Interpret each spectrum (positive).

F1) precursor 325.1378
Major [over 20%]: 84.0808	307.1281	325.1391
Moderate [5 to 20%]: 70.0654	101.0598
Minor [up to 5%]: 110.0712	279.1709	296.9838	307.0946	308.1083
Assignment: Tentative composition C15H21N2O6+. This scan alone may not settle the call. Estimated probability 0.70. RT 26 s.
Annotated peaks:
  325.1391 = C15H21N2O6+ precursor
  307.1281 = C15H19N2O5+
  101.0598 = C5H9O2+
  84.0808 = C5H10N+
  70.0654 = C4H8N+

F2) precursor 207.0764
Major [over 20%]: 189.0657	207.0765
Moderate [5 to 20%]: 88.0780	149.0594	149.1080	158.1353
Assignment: Likely formula C10H10N2O3 ([M+H]+, ion C10H11N2O3+). Estimated probability 0.78. RT 70 s.
Annotated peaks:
  207.0765 = C10H11N2O3+ precursor
  189.0657 = C10H9N2O2+
  149.0594 = C9H9O2+

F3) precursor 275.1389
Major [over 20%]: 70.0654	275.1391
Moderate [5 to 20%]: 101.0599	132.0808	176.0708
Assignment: Likely formula C15H18N2O3 ([M+H]+, ion C15H19N2O3+). Estimated probability 0.88. RT 141 s.
Annotated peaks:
  275.1391 = C15H19N2O3+ precursor
  176.0708 = C10H10NO2+
  132.0808 = C9H10N+
  101.0599 = C5H9O2+
  70.0654 = C4H8N+
Structure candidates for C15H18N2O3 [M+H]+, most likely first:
  O=C(O)C1Cc2ccccc2CN1C(=O)C1CCCN1, p=0.18
  O=C(O)C1Cc2ccccc2C(C(=O)C2CCCN2)N1 (in silico), p=0.07
  something else, p=0.75

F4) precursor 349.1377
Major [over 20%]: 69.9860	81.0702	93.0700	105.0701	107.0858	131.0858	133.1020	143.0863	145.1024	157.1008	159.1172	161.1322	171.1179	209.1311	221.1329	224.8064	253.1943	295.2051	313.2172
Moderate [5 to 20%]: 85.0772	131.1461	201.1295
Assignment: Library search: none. No formula scored well. By mass alone: 161.1322 C12H17+, 157.1008 C12H13+, 131.0858 C10H11+, 107.0858 C8H11+, 105.0701 C8H9+, 93.0700 C7H9+, 81.0702 C6H9+. RT 174 s.

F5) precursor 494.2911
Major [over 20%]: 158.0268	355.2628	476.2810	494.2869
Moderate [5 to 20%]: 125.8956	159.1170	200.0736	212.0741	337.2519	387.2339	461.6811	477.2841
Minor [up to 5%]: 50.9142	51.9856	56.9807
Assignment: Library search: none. Formula candidates: C27H44NO5S+ (score 0.55, explains 71%). Under C27H44NO5S+: fragment formulas: 476.2810 C27H42NO4S+, 387.2339 C24H35O2S+, 355.2628 C24H35O2+, 337.2519 C24H33O+, 212.0741 C10H14NO2S+, 200.0736 C9H14NO2S+, 159.1170 C12H15+, 158.0268 C6H8NO2S+. Neutral losses: H2O to 476.2810. RT 275 s.

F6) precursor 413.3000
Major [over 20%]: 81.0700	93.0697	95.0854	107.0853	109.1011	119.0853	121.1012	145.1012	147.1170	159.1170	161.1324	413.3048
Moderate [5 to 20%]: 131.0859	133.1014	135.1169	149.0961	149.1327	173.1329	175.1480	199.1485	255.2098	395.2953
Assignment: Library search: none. Formula candidates: C22H41N2O5+ (score 0.73, explains 95%). If right, neutral C22H40N2O5, [M+H]+. Under C22H41N2O5+: fragments: 255.2098 C19H27+, 199.1485 C15H19+, 175.1480 C13H19+, 173.1329 C13H17+, 161.1324 C12H17+, 159.1170 C12H15+, 149.1327 C11H17+, 149.0961 C10H13O+, 147.1170 C11H15+, 145.1012 C11H13+, 135.1169 C10H15+, 133.1014 C10H13+, 131.0859 C10H11+, 121.1012 C9H13+, 119.0853 C9H11+, 109.1011 C8H13+, 107.0853 C8H11+, 95.0854 C7H11+, 93.0697 C7H9+, 81.0700 C6H9+. RT 277 s.

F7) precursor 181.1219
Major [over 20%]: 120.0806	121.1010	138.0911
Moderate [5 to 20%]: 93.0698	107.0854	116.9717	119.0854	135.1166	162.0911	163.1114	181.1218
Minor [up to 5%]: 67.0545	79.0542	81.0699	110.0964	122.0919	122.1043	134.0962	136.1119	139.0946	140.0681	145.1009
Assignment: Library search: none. Formula candidates: C11H17O2+ (score 0.88, explains 54%). Under C11H17O2+: fragment formulas: 163.1114 C11H15O+, 145.1009 C11H13+, 135.1166 C10H15+, 121.1010 C9H13+, 119.0854 C9H11+, 107.0854 C8H11+, 93.0698 C7H9+, 81.0699 C6H9+. Neutral losses: H2O to 163.1114, C2H4O2 to 121.1010. RT 308 s.

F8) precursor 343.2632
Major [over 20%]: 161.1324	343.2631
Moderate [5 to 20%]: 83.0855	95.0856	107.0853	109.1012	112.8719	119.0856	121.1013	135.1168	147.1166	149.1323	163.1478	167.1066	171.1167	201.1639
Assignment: Tentative composition C23H35O2+. Estimated probability 0.89. RT 314 s.
Annotated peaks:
  343.2631 = C23H35O2+ precursor
  201.1639 = C15H21+
  171.1167 = C13H15+
  167.1066 = C10H15O2+
  163.1478 = C12H19+
  161.1324 = C12H17+
  149.1323 = C11H17+
  147.1166 = C11H15+
  135.1168 = C10H15+
  121.1013 = C9H13+
  119.0856 = C9H11+
  109.1012 = C8H13+
  107.0853 = C8H11+
  95.0856 = C7H11+
  83.0855 = C6H11+
Structure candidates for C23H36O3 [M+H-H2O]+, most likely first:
  CC(CCC(=O)O)C1CCC2C3CC=C4CC(O)CCC4C3CCC12C, p=0.07
  COC(=O)C(C)C1CCC2C3=CCC4CC(O)CCC4(C)C3CCC21C, p=0.03
  something else, p=0.90

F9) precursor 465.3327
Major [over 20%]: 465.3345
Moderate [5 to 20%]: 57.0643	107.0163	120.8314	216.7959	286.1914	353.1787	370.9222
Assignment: Ion formula C29H46NaO3+; adduct and structure open. Another ion of the same compound would help confirm this. RT 383 s.

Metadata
Sample origin: Rattus
MS platform: Q Exactive
Preparation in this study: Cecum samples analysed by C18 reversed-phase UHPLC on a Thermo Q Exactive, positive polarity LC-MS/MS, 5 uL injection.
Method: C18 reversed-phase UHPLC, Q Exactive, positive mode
Material: cecum
Title: SEED - Rat Cecum
